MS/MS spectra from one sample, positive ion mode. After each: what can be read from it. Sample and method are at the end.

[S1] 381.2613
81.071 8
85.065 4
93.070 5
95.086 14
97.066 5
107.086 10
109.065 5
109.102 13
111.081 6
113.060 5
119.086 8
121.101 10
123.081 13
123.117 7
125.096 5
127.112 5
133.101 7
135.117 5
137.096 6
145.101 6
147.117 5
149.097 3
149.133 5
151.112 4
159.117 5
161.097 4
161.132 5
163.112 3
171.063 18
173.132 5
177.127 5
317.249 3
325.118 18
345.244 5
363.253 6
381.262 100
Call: Likely formula C20H38O5 ([M+Na]+, ion C20H38NaO5+). Another ion of the same compound would help confirm this. Confidence 0.79. RT = 580 s.
Annotated peaks: m/z 81.071 C6H9+; m/z 85.065 C5H9O+; m/z 93.070 C7H9+; m/z 95.086 C7H11+; m/z 97.066 C6H9O+; m/z 107.086 C8H11+; m/z 109.065 C7H9O+; m/z 109.102 C8H13+; m/z 111.081 C7H11O+; m/z 113.060 C6H9O2+; m/z 119.086 C9H11+; m/z 121.101 C9H13+; m/z 123.081 C8H11O+; m/z 123.117 C9H15+; m/z 125.096 C8H13O+; m/z 127.112 C8H15O+; m/z 133.101 C10H13+; m/z 135.117 C10H15+; m/z 137.096 C9H13O+; m/z 145.101 C11H13+; m/z 147.117 C11H15+; m/z 149.097 C10H13O+; m/z 149.133 C11H17+; m/z 151.112 C10H15O+; m/z 159.117 C12H15+; m/z 161.097 C11H13O+; m/z 161.132 C12H17+; m/z 163.112 C11H15O+; m/z 171.063 C6H12NaO4+; m/z 173.132 C13H17+; m/z 177.127 C12H17O+; m/z 381.262 C20H38NaO5+ precursor

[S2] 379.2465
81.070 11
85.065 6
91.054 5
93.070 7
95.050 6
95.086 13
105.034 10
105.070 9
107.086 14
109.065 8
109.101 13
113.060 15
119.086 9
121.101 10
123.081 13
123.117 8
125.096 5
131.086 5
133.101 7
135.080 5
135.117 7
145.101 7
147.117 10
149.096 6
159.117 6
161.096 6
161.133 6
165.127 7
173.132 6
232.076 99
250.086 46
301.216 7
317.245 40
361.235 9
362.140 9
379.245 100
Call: Fragments with one fitting formula: 173.132 C13H17+, 165.127 C11H17O+, 161.133 C12H17+, 159.117 C12H15+, 149.096 C10H13O+, 147.117 C11H15+, 145.101 C11H13+, 135.117 C10H15+, 135.080 C9H11O+, 133.101 C10H13+, 125.096 C8H13O+, 123.117 C9H15+, 123.081 C8H11O+, 121.101 C9H13+, 119.086 C9H11+, 113.060 C6H9O2+, 109.101 C8H13+, 109.065 C7H9O+, 107.086 C8H11+, 105.070 C8H9+, 95.086 C7H11+, 95.050 C6H7O+, 93.070 C7H9+, 91.054 C7H7+, 85.065 C5H9O+, 81.070 C6H9+. No formula scored well. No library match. RT = 581 s

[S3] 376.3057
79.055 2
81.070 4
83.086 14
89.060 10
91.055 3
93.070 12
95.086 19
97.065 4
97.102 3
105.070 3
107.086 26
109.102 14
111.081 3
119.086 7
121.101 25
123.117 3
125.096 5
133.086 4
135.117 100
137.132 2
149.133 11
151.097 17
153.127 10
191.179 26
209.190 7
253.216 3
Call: Likely formula C20H38O5 ([M+NH4]+, ion C20H42NO5+). Confidence 0.89. RT = 583 s.
Annotated peaks: m/z 81.070 C6H9+; m/z 83.086 C6H11+; m/z 93.070 C7H9+; m/z 95.086 C7H11+; m/z 107.086 C8H11+; m/z 109.102 C8H13+; m/z 119.086 C9H11+; m/z 121.101 C9H13+; m/z 125.096 C8H13O+; m/z 135.117 C10H15+; m/z 149.133 C11H17+; m/z 151.097 C6H15O4+; m/z 153.127 C10H17O+; m/z 191.179 C14H23+

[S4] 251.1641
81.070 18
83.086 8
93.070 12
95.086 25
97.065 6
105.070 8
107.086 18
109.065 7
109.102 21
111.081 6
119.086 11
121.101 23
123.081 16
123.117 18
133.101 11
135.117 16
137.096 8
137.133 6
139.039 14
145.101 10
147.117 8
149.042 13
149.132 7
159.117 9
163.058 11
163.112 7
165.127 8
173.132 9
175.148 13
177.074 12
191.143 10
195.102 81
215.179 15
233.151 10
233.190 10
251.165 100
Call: Likely formula C15H22O3 ([M+H]+, ion C15H23O3+). This scan alone may not settle the call. Confidence 0.89. RT = 584 s.
Annotated peaks: m/z 81.070 C6H9+; m/z 83.086 C6H11+; m/z 93.070 C7H9+; m/z 95.086 C7H11+; m/z 97.065 C6H9O+; m/z 105.070 C8H9+; m/z 107.086 C8H11+; m/z 109.065 C7H9O+; m/z 109.102 C8H13+; m/z 111.081 C7H11O+; m/z 119.086 C9H11+; m/z 121.101 C9H13+; m/z 123.081 C8H11O+; m/z 123.117 C9H15+; m/z 133.101 C10H13+; m/z 135.117 C10H15+; m/z 137.096 C9H13O+; m/z 137.133 C10H17+; m/z 139.039 C7H7O3+; m/z 145.101 C11H13+; m/z 147.117 C11H15+; m/z 149.132 C11H17+; m/z 159.117 C12H15+ loss of C3H8O3; m/z 163.112 C11H15O+ loss of C4H8O2; m/z 165.127 C11H17O+ loss of C4H6O2; m/z 173.132 C13H17+ loss of C2H6O3; m/z 175.148 C13H19+ loss of C2H4O3; m/z 191.143 C13H19O+ loss of C2H4O2; m/z 195.102 C11H15O3+ loss of C4H8; m/z 251.165 C15H23O3+ precursor
Chance of each structure for C15H22O3 [M+H]+: 3,5-Di-Tert-Butyl-4-Hydroxybenzoic Acid, CC(C)(C)c1cc(C(=O)O)cc(C(C)(C)C)c1O (0.12); not listed (0.88)

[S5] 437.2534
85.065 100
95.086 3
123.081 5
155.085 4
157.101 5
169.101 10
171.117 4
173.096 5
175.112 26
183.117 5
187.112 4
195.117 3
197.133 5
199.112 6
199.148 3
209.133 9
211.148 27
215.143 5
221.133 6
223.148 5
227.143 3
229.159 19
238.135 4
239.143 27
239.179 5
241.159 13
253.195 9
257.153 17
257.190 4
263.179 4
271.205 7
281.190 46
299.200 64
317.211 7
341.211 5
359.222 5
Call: Likely formula C24H36O7 ([M+H]+, ion C24H37O7+). Confidence 0.76. RT = 584 s.
Annotated peaks: m/z 85.065 C5H9O+; m/z 123.081 C8H11O+; m/z 157.101 C12H13+; m/z 169.101 C13H13+; m/z 171.117 C13H15+; m/z 173.096 C12H13O+; m/z 175.112 C12H15O+; m/z 183.117 C14H15+; m/z 197.133 C15H17+; m/z 199.112 C14H15O+; m/z 209.133 C16H17+; m/z 211.148 C16H19+; m/z 215.143 C15H19O+; m/z 221.133 C17H17+; m/z 223.148 C17H19+; m/z 229.159 C16H21O+; m/z 239.143 C17H19O+; m/z 241.159 C17H21O+; m/z 253.195 C19H25+; m/z 257.153 C17H21O2+; m/z 271.205 C19H27O+; m/z 299.200 C20H27O2+; m/z 317.211 C20H29O3+; m/z 341.211 C22H29O3+ loss of C2H8O4; m/z 359.222 C22H31O4+ loss of C2H6O3

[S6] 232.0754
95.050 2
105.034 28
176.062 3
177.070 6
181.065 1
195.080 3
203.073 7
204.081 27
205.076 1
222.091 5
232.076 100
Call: Likely 2-Cyano-3,3-diphenylacrylic acid, N#CC(C(=O)O)=C(c1ccccc1)c1ccccc1 (C16H11NO2, [M+H-H2O]+). Class: Benzene and substituted derivatives. Confidence 0.80. RT = 587 s.
Annotated peaks: m/z 105.034 C7H5O+; m/z 176.062 C14H8+•; m/z 177.070 C14H9+ loss of C2HNO; m/z 203.073 C15H9N+•; m/z 204.081 C15H10N+ loss of CO; m/z 232.076 C16H10NO+ precursor
Chance of each structure for C16H11NO2 [M+H-H2O]+: 2-Cyano-3,3-diphenylacrylic acid, N#CC(C(=O)O)=C(c1ccccc1)c1ccccc1 (0.80); not listed (0.20)

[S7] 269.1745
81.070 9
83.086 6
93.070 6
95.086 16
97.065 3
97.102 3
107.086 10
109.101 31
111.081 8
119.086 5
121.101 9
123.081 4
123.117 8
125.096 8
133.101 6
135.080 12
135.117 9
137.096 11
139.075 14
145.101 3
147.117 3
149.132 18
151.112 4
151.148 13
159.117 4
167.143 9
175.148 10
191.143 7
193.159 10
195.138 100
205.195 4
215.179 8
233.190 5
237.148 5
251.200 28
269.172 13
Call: Likely formula C15H24O4 ([M+H]+, ion C15H25O4+). Confidence 0.90. RT = 587 s.
Annotated peaks: m/z 81.070 C6H9+; m/z 83.086 C6H11+; m/z 93.070 C7H9+; m/z 95.086 C7H11+; m/z 107.086 C8H11+; m/z 109.101 C8H13+; m/z 111.081 C7H11O+; m/z 119.086 C9H11+; m/z 121.101 C9H13+; m/z 123.081 C8H11O+; m/z 123.117 C9H15+; m/z 125.096 C8H13O+; m/z 133.101 C10H13+; m/z 135.080 C9H11O+; m/z 135.117 C10H15+; m/z 137.096 C9H13O+; m/z 139.075 C8H11O2+; m/z 149.132 C11H17+; m/z 151.148 C11H19+; m/z 159.117 C12H15+; m/z 167.143 C11H19O+; m/z 175.148 C13H19+ loss of C2H6O4; m/z 191.143 C13H19O+ loss of C2H6O3; m/z 193.159 C13H21O+ loss of C2H4O3; m/z 195.138 C12H19O2+ loss of C3H6O2; m/z 237.148 C14H21O3+ loss of CH4O

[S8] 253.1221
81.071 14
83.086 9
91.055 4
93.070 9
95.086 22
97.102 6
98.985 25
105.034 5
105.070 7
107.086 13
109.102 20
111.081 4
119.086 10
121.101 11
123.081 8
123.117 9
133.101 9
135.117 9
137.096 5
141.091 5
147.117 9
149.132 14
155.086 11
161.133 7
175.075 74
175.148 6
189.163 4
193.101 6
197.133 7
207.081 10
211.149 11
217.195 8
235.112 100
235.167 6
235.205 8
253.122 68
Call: Likely formula C17H16O2 ([M+H]+, ion C17H17O2+). This scan alone may not settle the call. Confidence 0.77. RT = 587 s.
Annotated peaks: m/z 81.071 C6H9+; m/z 83.086 C6H11+; m/z 91.055 C7H7+; m/z 93.070 C7H9+; m/z 95.086 C7H11+; m/z 105.034 C7H5O+; m/z 105.070 C8H9+; m/z 107.086 C8H11+; m/z 111.081 C7H11O+; m/z 119.086 C9H11+; m/z 121.101 C9H13+; m/z 123.081 C8H11O+; m/z 133.101 C10H13+; m/z 137.096 C9H13O+; m/z 155.086 C12H11+ loss of C5H6O2; m/z 175.075 C11H11O2+ loss of C6H6; m/z 193.101 C15H13+ loss of C2H4O2; m/z 197.133 C15H17+ loss of C2O2; m/z 207.081 C15H11O+ loss of C2H6O; m/z 235.112 C17H15O+ loss of H2O; m/z 253.122 C17H17O2+ precursor

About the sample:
Source given for the study: environmental samples
MS platform: Q Exactive
Study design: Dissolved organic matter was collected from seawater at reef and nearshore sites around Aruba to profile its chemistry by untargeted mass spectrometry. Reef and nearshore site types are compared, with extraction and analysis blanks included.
Setting: nearshore
Material: seawater dissolved organic matter
Method: C18 reverse phase, Q Exactive
Depth (m): 12.1
Extract: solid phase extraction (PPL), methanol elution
Title: DOM samples from Aruba 2019
Repository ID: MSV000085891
